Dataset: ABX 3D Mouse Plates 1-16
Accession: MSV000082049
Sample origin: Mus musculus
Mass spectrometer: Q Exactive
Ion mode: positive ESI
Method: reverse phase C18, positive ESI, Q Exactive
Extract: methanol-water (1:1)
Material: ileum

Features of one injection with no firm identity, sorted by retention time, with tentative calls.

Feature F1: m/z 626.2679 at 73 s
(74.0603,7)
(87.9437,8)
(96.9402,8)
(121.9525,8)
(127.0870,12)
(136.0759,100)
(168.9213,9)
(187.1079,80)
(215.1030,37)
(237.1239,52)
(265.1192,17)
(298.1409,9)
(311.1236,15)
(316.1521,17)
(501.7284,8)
Small ions: 136.0759 C8H10NO+, 127.0870 C6H11N2O+, 74.0603 C3H8NO+. Possible markers: 136.0759 (tyrosine immonium). No confident formula. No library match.

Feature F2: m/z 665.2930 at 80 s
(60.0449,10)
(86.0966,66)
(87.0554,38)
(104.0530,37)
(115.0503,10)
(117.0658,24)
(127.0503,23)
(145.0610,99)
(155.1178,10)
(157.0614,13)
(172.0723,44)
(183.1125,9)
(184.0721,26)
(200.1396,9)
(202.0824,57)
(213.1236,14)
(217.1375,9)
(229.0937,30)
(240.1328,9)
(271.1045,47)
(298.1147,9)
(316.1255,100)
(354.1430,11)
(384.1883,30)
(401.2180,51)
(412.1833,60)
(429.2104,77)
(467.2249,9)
Small ions: 157.0614 C6H9N2O3+, 145.0610 C5H9N2O3+, 127.0503 C5H7N2O2+, 117.0658 C4H9N2O2+, 115.0503 C4H7N2O2+, 87.0554 C3H7N2O+, 86.0966 C5H12N+, 60.0449 C2H6NO+. No confident formula. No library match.

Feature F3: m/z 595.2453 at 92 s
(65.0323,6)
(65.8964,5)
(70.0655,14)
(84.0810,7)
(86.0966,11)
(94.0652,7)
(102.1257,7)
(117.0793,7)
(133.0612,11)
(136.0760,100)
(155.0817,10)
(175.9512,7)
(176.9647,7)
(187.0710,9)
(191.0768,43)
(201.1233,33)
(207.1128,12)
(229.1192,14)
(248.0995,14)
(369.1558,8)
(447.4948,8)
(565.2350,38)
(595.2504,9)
Losses from the precursor: CH2O to 565.2350. Small ions: 155.0817 C7H11N2O2+, 136.0760 C8H10NO+, 94.0652 C6H8N+, 86.0966 C5H12N+, 84.0810 C5H10N+, 70.0655 C4H8N+. Possible markers: 136.0760 (tyrosine immonium). No confident formula. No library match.

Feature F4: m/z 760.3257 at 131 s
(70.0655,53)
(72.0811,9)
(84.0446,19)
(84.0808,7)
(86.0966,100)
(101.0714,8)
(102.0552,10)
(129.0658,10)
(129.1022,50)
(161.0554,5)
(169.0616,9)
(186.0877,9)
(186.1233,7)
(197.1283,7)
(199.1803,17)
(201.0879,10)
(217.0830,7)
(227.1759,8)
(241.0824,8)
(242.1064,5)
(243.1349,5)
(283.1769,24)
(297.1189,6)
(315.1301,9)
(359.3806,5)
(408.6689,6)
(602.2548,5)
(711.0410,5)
Small ions: 129.0658 C5H9N2O2+, 102.0552 C4H8NO2+, 101.0714 C4H9N2O+, 86.0966 C5H12N+, 84.0808 C5H10N+, 84.0446 C4H6NO+, 72.0811 C4H10N+, 70.0655 C4H8N+. Possible markers: 86.0966 (leucine or isoleucine immonium), 84.0446 (glutamate or glutamine fragment), 70.0655 (proline immonium). No confident formula. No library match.

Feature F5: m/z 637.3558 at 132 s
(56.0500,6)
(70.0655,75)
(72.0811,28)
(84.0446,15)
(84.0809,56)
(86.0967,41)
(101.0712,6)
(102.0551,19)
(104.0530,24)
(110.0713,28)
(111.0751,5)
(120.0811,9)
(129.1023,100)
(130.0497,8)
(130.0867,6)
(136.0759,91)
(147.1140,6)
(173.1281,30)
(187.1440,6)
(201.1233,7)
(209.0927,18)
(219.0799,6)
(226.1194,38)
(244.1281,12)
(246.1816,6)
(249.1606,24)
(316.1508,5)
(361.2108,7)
Small ions: 136.0759 C8H10NO+, 130.0867 C6H12NO2+, 130.0497 C5H8NO3+, 120.0811 C8H10N+, 110.0713 C5H8N3+, 102.0551 C4H8NO2+, 101.0712 C4H9N2O+, 86.0967 C5H12N+, 84.0809 C5H10N+, 84.0446 C4H6NO+, 72.0811 C4H10N+, 70.0655 C4H8N+, 56.0500 C3H6N+. Possible markers: 136.0759 (tyrosine immonium), 110.0713 (histidine immonium), 86.0967 (leucine or isoleucine immonium). Ranked ion formulas (unconfirmed): C30H49N6O9+ 0.11. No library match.

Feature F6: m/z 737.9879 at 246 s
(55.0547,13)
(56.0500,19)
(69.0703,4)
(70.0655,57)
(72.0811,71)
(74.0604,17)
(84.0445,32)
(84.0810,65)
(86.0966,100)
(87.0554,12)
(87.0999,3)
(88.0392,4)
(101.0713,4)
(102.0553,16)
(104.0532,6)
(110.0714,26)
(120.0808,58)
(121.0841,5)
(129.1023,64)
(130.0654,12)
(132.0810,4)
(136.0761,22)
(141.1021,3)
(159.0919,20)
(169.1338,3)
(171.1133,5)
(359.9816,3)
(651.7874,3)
Small ions: 159.0919 C10H11N2+, 136.0761 C8H10NO+, 130.0654 C9H8N+, 120.0808 C8H10N+, 110.0714 C5H8N3+, 102.0553 C4H8NO2+, 87.0554 C3H7N2O+, 86.0966 C5H12N+, 84.0810 C5H10N+, 84.0445 C4H6NO+, 74.0604 C3H8NO+, 72.0811 C4H10N+, 70.0655 C4H8N+, 56.0500 C3H6N+, 55.0547 C4H7+. Possible markers: 159.0919 (tryptophan immonium), 136.0761 (tyrosine immonium), 120.0808 (phenylalanine immonium). No confident formula. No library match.

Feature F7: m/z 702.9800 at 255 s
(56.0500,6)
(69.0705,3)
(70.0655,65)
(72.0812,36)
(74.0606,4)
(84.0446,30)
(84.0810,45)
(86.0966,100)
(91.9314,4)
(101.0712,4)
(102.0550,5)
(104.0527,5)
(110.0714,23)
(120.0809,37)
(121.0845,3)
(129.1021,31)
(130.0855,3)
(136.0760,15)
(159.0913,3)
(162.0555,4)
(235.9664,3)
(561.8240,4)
Small ions: 136.0760 C8H10NO+, 120.0809 C8H10N+, 110.0714 C5H8N3+, 102.0550 C4H8NO2+, 86.0966 C5H12N+, 84.0810 C5H10N+, 84.0446 C4H6NO+, 72.0812 C4H10N+, 70.0655 C4H8N+, 56.0500 C3H6N+. Possible markers: 120.0809 (phenylalanine immonium), 110.0714 (histidine immonium), 86.0966 (leucine or isoleucine immonium). No confident formula. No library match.

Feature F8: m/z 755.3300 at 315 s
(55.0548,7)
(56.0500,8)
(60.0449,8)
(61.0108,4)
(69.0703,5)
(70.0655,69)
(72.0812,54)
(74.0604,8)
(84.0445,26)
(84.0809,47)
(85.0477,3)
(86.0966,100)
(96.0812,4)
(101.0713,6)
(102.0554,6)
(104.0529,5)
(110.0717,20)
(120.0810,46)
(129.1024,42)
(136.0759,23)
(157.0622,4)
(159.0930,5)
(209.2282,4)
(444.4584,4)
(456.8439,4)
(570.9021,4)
Small ions: 136.0759 C8H10NO+, 120.0810 C8H10N+, 102.0554 C4H8NO2+, 101.0713 C4H9N2O+, 86.0966 C5H12N+, 84.0809 C5H10N+, 84.0445 C4H6NO+, 74.0604 C3H8NO+, 72.0812 C4H10N+, 70.0655 C4H8N+, 60.0449 C2H6NO+, 56.0500 C3H6N+, 55.0548 C4H7+. Possible markers: 136.0759 (tyrosine immonium), 120.0810 (phenylalanine immonium), 86.0966 (leucine or isoleucine immonium). No confident formula. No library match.
